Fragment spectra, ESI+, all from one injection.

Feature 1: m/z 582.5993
STRONG, > 50 %: m/z 282.2820 [C18H36NO+], 299.3097 [C18H39N2O+]
MEDIUM, 15–50 %: m/z 281.2980 [C18H37N2+], 283.2841, 537.5383 [C34H69N2O2+ loss of C2H7N]
WEAK, ≤ 15 %: m/z 90.9763, 158.9660, 226.9526, 242.9296, 243.9410, 300.3138, 310.3142 [C20H40NO+], 538.5395, 559.3710
Assignment: Likely N-[2-(hexadecanoylamino)ethyl]octadecanamide, CCCCCCCCCCCCCCCCCC(=O)NCCNC(=O)CCCCCCCCCCCCCCC or a close isomer (C36H72N2O2, [M+NH4]+). (p = 0.72). RT = 11.6 min.
Candidates for C36H72N2O2 [M+NH4]+, with the chance of each: 72% N-[2-(hexadecanoylamino)ethyl]octadecanamide, CCCCCCCCCCCCCCCCCC(=O)NCCNC(=O)CCCCCCCCCCCCCCC; 28% something else

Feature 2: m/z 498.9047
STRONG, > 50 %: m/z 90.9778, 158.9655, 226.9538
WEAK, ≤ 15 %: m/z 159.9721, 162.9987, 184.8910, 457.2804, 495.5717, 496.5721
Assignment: Likely salt cluster ion: C7H3O10F6Na6+. (p = 0.96). RT = 11.6 min

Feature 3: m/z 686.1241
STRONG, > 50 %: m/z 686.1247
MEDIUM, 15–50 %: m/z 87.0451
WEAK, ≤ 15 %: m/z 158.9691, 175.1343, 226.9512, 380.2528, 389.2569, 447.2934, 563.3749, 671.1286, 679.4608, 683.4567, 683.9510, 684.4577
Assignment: Likely inorganic or metal-containing ion. A better scan would help confirm this. (p = 0.75). RT = 11.7 min

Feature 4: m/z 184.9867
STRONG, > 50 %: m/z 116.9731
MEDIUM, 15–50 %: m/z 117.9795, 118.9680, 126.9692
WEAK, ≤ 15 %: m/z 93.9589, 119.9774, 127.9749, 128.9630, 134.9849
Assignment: Likely inorganic or metal-containing ion. (p = 0.80). RT = 11.7 min

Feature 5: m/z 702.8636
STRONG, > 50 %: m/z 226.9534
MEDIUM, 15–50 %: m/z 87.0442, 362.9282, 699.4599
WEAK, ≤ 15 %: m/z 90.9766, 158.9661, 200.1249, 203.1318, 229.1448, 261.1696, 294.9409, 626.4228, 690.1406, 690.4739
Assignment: Likely salt cluster ion: C7H14O21P2Na9+. A better scan would help confirm this. (p = 0.75). RT = 11.9 min

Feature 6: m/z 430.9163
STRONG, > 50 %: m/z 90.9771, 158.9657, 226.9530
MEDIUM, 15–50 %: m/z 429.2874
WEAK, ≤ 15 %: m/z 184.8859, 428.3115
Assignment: Likely salt cluster ion: C6H6O12Na7+. (p = 0.84). RT = 11.9 min

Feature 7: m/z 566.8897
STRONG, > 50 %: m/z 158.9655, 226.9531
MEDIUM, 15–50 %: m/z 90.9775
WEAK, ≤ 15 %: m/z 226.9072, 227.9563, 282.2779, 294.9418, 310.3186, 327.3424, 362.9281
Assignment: Likely inorganic or metal-containing ion. (p = 0.80). RT = 12.0 min

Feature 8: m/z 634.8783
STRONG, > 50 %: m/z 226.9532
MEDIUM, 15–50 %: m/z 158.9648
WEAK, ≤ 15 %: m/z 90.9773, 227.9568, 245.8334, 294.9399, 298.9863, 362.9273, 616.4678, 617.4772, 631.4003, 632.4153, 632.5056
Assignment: Likely inorganic or metal-containing ion. (p = 0.80). RT = 12.0 min

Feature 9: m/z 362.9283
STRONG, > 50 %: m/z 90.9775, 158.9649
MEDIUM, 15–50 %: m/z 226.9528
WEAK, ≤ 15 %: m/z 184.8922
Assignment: Likely inorganic or metal-containing ion. (p = 0.80). RT = 12.2 min

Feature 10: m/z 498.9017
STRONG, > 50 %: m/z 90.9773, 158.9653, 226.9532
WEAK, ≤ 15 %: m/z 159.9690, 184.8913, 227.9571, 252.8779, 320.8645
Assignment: Likely salt cluster ion: C7H3O10F6Na6+. (p = 0.96). RT = 12.2 min

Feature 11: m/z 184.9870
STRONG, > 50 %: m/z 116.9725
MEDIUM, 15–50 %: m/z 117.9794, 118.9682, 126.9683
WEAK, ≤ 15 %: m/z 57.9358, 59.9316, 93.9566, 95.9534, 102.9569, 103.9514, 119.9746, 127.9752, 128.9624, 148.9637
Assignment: Likely inorganic or metal-containing ion. (p = 0.80). RT = 12.3 min

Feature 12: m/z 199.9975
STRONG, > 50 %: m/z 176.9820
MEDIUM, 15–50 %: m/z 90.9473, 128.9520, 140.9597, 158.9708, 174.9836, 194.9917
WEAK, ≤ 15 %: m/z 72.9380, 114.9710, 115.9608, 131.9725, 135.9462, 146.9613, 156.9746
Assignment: Likely inorganic or metal-containing ion. A better scan would help confirm this. (p = 0.59). RT = 12.4 min

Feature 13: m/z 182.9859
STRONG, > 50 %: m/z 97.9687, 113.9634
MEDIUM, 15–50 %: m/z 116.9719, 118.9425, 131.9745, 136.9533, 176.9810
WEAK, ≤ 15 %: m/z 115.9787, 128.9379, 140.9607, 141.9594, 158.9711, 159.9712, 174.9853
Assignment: Likely inorganic or metal-containing ion. (p = 0.80). RT = 12.5 min

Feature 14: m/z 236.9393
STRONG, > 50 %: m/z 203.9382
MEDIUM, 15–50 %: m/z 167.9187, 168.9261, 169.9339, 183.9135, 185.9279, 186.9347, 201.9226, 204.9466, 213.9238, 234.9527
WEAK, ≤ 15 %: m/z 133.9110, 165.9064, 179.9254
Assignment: Likely inorganic or metal-containing ion. (p = 0.80). RT = 12.5 min

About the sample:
Species: Mus musculus
MS platform: maXis
Preparation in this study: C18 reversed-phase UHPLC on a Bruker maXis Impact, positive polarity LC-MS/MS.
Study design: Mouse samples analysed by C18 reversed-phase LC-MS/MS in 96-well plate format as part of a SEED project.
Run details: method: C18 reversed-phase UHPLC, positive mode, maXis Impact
Data set: SEED - select analysis files
